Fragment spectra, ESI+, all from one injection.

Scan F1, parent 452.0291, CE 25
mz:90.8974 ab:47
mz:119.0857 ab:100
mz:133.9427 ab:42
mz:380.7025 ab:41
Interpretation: Reads as inorganic or metal-containing ion. Eluted at 63 s.

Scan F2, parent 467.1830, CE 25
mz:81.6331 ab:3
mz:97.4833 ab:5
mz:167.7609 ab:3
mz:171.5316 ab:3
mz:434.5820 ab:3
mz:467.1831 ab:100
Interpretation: Ion formula C25H32KO6+; adduct and structure open. This ion alone may not settle the call. Eluted at 69 s.

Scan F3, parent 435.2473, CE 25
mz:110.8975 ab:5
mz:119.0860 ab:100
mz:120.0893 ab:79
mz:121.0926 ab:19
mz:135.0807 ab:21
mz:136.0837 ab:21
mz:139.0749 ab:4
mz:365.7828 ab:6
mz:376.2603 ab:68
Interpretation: Small ions: 135.0807 C9H11O+, 119.0860 C9H11+. Eluted at 61 s.

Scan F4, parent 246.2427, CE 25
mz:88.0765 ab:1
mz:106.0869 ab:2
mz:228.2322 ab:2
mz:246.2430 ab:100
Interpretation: Ion formula C14H32NO2+; adduct and structure open. Eluted at 58 s.

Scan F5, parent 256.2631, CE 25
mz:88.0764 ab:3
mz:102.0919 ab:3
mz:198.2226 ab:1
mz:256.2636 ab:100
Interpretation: C16H34NO+; most likely C16H33NO as [M+H]+. No structure assigned. Eluted at 68 s.
Peak assignments: 256.2636 = C16H34NO+ (precursor) | 198.2226 = C13H28N+ | 102.0919 = C5H12NO+ | 88.0764 = C4H10NO+
Structure candidates for C16H33NO [M+H]+, most likely first: Palmitamide, CCCCCCCCCCCCCCCC(N)=O 0.34 | N-tetradecylacetamide, CCCCCCCCCCCCCCNC(C)=O 0.06 | something else 0.60

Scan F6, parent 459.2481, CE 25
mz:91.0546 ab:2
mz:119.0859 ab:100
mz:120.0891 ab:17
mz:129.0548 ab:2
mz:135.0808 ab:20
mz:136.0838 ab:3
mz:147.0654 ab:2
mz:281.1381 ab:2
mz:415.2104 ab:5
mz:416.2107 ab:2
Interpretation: Small ions: 135.0808 C9H11O+, 119.0859 C9H11+. Eluted at 58 s.

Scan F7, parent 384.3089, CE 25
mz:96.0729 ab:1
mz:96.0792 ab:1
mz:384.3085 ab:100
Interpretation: Ion formula C20H43NNaO4+; adduct and structure open. This ion alone may not settle the call. Eluted at 66 s.

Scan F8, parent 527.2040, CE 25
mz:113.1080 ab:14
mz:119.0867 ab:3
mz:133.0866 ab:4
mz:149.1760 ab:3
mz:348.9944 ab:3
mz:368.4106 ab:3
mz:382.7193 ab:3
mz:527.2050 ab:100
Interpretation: Small ions: 133.0866 C6H13O3+, 113.1080 C6H13N2+. Eluted at 56 s.

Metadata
Source: Homo sapiens
Instrument: Thermo Q Exactive Orbitrap
This injection: blank or medium control
Material: renal cancer cells
Genotype: control shRNA (shNC)
Extract: methanol-chloroform lipid extraction
Method: positive ion mode
Medium: DMEM with 10% fetal bovine serum
Strain: RCC4
Title: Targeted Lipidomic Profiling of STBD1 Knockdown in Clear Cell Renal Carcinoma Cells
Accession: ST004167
